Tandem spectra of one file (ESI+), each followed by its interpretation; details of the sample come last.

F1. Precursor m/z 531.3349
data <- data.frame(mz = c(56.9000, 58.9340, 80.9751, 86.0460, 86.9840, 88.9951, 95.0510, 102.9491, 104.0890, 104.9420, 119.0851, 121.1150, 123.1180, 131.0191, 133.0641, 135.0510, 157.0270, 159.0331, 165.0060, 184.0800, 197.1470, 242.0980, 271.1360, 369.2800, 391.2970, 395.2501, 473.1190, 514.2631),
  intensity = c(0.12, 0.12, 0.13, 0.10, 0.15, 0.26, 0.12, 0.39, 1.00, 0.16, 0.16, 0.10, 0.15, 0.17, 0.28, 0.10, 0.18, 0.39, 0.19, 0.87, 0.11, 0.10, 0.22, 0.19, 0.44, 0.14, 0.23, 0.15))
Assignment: Mass differences fit C6H10O5 to 369.2800. tR 15.3 min.

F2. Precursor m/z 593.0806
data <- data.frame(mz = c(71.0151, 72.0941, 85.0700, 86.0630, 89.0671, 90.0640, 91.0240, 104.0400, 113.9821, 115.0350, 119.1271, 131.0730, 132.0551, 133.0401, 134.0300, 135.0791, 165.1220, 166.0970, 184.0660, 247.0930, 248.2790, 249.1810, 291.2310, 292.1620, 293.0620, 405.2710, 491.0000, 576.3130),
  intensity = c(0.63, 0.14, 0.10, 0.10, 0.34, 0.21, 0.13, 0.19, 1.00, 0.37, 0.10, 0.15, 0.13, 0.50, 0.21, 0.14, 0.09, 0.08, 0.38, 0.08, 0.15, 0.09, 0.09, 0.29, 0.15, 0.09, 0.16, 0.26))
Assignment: No annotation. tR 15.1 min.

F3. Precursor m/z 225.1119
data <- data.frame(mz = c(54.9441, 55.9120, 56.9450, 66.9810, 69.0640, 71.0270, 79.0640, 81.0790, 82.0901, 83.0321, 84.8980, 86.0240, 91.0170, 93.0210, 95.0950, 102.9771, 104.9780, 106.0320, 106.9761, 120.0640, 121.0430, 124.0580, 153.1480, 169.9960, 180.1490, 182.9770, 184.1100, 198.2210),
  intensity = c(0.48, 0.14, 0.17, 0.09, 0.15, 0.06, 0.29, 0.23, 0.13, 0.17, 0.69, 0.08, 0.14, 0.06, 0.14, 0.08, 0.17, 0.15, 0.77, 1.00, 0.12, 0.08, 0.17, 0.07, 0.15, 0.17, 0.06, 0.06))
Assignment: Ion formula C12H17O4+; adduct and structure open. This scan alone may not settle the call. Much of the strong signal is not assigned to this ion. tR 15.1 min.

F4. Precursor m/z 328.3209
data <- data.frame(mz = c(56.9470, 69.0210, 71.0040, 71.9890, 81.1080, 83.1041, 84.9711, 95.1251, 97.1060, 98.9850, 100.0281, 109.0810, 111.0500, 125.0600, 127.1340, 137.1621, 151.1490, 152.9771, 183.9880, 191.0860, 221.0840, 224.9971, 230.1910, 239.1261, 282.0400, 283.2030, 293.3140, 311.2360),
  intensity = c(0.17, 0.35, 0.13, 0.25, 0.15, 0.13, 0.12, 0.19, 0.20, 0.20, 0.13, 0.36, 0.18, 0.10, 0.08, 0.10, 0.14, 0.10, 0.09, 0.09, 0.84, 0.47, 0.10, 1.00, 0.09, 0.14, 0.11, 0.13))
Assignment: Tentative composition C20H42NO2+. Much of the strong signal is not assigned to this ion. tR 15.3 min.

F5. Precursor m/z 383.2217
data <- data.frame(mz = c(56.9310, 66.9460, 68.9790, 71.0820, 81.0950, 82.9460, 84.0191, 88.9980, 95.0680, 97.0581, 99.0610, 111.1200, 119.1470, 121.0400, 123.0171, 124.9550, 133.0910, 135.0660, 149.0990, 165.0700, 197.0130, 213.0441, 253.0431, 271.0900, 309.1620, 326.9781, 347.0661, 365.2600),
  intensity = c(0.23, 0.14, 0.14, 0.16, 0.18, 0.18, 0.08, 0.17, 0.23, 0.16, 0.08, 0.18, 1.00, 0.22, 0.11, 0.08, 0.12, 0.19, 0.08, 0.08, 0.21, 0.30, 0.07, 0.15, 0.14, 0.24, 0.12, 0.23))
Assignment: Unknown. tR 15.0 min.

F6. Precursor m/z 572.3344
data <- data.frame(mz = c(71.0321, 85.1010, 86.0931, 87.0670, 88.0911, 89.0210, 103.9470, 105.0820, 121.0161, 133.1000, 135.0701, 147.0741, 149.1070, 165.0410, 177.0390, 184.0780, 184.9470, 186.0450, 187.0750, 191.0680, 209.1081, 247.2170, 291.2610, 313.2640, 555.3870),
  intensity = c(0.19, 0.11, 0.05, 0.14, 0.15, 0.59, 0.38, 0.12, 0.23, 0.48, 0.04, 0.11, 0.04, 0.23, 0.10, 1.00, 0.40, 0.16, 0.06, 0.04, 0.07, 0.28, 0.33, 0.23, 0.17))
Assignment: Tentative composition C29H51NO8P+. Much of the strong signal is not assigned to this ion. tR 15.3 min.

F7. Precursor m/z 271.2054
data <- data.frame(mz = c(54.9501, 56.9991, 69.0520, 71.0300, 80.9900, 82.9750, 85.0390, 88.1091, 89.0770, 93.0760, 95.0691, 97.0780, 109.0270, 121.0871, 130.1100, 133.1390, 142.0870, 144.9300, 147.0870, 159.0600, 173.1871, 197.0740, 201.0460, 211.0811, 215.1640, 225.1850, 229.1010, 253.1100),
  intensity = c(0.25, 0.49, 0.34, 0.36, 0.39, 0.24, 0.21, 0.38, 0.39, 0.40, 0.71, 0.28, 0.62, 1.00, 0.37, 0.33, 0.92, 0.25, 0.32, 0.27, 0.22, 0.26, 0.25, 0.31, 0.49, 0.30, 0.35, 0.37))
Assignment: No confident match or formula. tR 15.3 min.

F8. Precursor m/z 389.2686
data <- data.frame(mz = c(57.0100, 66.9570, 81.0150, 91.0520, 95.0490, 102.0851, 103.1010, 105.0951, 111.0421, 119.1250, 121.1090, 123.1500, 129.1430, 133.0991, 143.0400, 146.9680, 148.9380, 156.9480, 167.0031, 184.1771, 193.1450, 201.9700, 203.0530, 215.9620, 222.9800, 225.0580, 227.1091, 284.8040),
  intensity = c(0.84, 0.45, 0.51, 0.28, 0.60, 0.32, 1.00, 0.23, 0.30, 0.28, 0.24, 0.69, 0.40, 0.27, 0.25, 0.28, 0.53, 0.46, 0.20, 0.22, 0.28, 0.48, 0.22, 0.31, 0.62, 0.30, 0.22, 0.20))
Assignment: Tentative composition C24H37O4+. tR 15.3 min.

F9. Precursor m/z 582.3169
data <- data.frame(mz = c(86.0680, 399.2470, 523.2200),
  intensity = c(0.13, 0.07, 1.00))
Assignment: Ion formula C28H50NNaO8P+; adduct and structure open. Another ion of the same compound would help confirm this. Much of the strong signal is not assigned to this ion. tR 15.1 min.

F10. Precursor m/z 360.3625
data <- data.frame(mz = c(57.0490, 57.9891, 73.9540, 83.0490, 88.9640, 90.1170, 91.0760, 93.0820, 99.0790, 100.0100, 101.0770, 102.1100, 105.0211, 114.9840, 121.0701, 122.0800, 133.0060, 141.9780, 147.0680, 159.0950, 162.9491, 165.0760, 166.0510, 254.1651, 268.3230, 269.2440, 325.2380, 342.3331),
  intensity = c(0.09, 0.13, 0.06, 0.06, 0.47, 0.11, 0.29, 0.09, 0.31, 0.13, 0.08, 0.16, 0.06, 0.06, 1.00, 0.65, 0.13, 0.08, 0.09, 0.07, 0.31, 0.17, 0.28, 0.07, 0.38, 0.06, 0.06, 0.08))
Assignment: Tentative composition C25H46N+. Much of the strong signal is not assigned to this ion. tR 15.3 min.

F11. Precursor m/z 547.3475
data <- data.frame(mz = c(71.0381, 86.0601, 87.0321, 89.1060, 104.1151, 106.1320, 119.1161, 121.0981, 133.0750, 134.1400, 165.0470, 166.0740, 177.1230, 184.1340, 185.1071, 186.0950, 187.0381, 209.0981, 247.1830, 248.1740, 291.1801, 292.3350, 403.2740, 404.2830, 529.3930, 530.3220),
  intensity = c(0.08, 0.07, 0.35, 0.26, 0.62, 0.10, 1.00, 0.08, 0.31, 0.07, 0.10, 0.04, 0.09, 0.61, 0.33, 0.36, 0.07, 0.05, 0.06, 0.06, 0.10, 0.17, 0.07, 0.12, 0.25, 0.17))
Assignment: No confident match or formula. tR 15.0 min.

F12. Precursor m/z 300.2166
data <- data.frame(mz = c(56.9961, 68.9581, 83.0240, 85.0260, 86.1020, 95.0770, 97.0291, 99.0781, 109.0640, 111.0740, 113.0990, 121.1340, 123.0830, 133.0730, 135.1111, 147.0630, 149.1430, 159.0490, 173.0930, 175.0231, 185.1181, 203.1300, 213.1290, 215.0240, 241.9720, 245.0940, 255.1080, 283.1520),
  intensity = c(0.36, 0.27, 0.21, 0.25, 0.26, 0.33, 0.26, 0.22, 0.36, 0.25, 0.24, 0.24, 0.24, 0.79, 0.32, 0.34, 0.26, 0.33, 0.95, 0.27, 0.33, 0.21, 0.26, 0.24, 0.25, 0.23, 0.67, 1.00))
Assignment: No confident match or formula. tR 15.3 min.

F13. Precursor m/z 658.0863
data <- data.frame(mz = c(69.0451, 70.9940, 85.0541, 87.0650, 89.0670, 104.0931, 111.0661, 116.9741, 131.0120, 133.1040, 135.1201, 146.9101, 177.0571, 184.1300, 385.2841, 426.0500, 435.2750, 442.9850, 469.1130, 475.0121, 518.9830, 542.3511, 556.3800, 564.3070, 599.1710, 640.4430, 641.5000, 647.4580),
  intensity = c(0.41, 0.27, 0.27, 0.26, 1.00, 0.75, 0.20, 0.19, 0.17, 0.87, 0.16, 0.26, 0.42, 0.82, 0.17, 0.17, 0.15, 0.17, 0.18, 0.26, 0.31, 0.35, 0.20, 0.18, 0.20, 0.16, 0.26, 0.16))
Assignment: No annotation. tR 15.1 min.

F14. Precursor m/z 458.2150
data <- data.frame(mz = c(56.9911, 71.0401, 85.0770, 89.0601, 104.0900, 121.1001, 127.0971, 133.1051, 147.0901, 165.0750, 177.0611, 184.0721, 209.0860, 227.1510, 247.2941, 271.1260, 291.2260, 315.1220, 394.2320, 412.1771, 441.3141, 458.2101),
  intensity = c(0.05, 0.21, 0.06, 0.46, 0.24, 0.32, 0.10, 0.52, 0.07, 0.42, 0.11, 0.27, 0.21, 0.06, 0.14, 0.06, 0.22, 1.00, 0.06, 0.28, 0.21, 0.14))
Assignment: No annotation. tR 15.2 min.

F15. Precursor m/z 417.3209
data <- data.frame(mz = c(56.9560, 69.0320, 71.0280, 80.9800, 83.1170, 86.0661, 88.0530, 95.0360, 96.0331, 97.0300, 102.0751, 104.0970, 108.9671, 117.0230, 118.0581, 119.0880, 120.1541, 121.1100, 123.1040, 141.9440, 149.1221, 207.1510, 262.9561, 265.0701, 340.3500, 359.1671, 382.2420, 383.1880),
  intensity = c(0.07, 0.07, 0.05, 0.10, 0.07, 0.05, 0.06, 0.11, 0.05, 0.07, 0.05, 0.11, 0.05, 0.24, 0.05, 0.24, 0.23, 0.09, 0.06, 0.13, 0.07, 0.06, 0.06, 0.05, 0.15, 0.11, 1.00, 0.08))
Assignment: Tentative composition C23H45O6+. Another ion of the same compound would help confirm this. Much of the strong signal is not assigned to this ion. tR 15.1 min.

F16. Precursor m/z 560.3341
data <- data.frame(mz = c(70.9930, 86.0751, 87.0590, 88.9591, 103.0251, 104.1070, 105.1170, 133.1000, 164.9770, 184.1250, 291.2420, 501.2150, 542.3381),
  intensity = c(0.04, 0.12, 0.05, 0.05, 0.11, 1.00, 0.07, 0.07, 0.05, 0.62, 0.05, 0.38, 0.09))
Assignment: Ion C28H51NO8P+, likely [M+H]+ of C28H50NO8P; structure open. Class: Glycerophospholipids. This scan alone may not settle the call. tR 15.3 min.
Peak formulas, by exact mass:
  m/z 133.1000 C10H13+
  m/z 104.1070 C5H14NO+

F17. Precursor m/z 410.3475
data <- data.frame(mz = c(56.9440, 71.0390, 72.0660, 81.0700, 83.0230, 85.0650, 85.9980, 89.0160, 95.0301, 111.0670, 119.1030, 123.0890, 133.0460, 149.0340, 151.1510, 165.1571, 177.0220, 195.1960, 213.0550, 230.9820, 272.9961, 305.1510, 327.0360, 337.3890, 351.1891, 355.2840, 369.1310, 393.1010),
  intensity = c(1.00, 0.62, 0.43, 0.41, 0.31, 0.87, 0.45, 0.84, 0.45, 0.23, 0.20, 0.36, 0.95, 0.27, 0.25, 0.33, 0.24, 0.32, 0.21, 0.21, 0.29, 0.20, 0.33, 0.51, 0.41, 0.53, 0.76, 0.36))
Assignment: Ion formula C21H48NO6+; adduct and structure open. This scan alone may not settle the call. Much of the strong signal is not assigned to this ion. tR 15.0 min.

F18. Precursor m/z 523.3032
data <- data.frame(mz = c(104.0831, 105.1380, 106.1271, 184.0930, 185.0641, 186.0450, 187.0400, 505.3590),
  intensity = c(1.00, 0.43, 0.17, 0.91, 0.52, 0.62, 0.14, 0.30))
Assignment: Tentative composition C27H48KO7+. Another ion of the same compound would help confirm this. tR 15.3 min.

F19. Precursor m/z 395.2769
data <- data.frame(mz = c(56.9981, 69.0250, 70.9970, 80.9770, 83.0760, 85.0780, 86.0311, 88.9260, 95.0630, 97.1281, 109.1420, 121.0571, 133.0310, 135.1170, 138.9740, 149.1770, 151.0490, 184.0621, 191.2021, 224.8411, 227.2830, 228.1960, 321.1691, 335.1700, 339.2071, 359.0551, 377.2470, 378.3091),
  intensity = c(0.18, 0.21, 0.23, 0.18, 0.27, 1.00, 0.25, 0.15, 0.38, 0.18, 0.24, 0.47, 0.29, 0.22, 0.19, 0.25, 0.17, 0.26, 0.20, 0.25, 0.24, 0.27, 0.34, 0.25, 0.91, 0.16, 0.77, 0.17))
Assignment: No confident match or formula. tR 15.1 min.

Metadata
Source: Homo sapiens
Mass spectrometer: Orbitrap Eclipse
Method: MS/MS in quadrupole linear ion trap
Material: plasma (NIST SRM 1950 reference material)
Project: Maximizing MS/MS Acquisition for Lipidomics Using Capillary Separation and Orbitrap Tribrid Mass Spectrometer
